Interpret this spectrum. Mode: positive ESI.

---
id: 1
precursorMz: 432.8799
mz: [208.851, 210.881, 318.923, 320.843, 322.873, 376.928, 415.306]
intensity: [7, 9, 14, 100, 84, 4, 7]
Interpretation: Reads as inorganic or metal-containing ion. A better scan would help confirm this. RT = 1885 s

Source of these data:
Sample origin: Homo sapiens
Instrument: LTQ Orbitrap Velos
Preparation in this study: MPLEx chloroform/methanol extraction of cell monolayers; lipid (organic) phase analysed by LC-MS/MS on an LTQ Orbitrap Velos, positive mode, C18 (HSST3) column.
Sample: strain: Calu-3; extract: MPLEx chloroform/methanol, organic phase (lipids); method: lipidomics LC-MS/MS, positive mode, C18 column, LTQ Orbitrap Velos; material: cultured lung cells, lipid extract; time: 24 h; treatment: mock infection
Title: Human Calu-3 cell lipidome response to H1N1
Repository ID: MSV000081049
